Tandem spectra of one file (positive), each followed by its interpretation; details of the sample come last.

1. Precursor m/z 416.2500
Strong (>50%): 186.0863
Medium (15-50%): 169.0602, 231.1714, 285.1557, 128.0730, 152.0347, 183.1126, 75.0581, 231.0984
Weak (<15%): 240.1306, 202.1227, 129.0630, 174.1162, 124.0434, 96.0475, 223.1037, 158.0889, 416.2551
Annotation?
Ion formula probably C18H34N5O6+. Confidence 0.78. tR 337 s.
Peaks: m/z 152.0347 C7H6NO3+; m/z 174.1162 C11H14N2+•; m/z 183.1126 C9H15N2O2+; m/z 202.1227 C13H16NO+; m/z 223.1037 C6H15N4O5+; m/z 231.0984 C9H15N2O5+; m/z 231.1714 C11H23N2O3+; m/z 240.1306 C6H18N5O5+; m/z 285.1557 C12H21N4O4+; m/z 416.2551 precursor

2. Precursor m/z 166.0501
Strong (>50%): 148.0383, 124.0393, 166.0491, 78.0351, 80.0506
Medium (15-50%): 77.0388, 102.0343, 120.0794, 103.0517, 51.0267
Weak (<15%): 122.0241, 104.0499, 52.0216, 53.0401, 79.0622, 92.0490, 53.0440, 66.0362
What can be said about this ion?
Ion formula C8H8NO3+; adduct and structure open. May be an in-source fragment. Confidence 1.00. tR 338 s.
Peaks: m/z 77.0388 C6H5+; m/z 78.0351 C5H4N+; m/z 80.0506 C5H6N+; m/z 92.0490 C6H6N+; m/z 102.0343 C7H4N+; m/z 104.0499 C7H6N+; m/z 122.0241 C6H4NO2+; m/z 124.0393 C6H6NO2+; m/z 166.0491 precursor

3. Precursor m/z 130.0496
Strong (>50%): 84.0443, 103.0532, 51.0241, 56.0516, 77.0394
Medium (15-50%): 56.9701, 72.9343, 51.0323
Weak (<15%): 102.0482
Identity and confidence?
Ion formula C5H8NO3+; adduct and structure open. tR 340 s.

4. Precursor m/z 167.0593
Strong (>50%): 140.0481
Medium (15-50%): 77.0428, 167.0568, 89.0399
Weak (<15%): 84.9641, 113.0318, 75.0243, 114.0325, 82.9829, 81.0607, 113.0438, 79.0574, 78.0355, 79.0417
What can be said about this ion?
Ion formula C11H7N2+; adduct and structure open. May be an in-source fragment. tR 340 s.

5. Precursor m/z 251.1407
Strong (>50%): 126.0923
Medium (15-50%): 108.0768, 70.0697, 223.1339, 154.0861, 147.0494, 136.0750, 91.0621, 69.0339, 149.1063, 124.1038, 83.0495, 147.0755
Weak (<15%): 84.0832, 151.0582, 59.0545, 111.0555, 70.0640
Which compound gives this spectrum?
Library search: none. No formula scored well. Small ions: 126.0923 C7H12NO+, 111.0555 C5H7N2O+. tR 340 s.

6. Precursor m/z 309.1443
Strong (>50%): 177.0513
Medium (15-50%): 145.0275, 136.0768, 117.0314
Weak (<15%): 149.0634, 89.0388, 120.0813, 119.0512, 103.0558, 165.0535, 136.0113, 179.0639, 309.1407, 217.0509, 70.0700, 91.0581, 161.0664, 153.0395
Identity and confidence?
Ion formula probably C15H21N2O5+. Another ion of the same compound would help confirm this. Confidence 0.64. tR 340 s.
Peaks: m/z 89.0388 C7H5+; m/z 120.0813 C8H10N+; m/z 136.0768 C8H10NO+; m/z 177.0513 C5H9N2O5+; m/z 217.0509 C12H9O4+

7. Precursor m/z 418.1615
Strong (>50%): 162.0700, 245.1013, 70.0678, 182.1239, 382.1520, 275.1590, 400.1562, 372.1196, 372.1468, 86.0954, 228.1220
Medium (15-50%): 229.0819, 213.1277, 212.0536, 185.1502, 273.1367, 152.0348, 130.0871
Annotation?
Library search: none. No formula scored well. Neutral losses: C2H6O to 372.1196. Small ions: 130.0871 C6H12NO2+. tR 341 s.

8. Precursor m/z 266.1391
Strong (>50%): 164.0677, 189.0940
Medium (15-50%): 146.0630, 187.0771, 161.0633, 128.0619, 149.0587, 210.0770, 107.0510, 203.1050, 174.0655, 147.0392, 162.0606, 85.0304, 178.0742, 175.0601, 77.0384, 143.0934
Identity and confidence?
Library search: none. No formula scored well. Neutral losses: C4H8 to 210.0770. Small ions: 77.0384 C6H5+. tR 343 s.

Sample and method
Source given for the study: vinegar
MS platform: Agilent 5977B,  TripleTOF5600
Material: commercial vinegar
Study: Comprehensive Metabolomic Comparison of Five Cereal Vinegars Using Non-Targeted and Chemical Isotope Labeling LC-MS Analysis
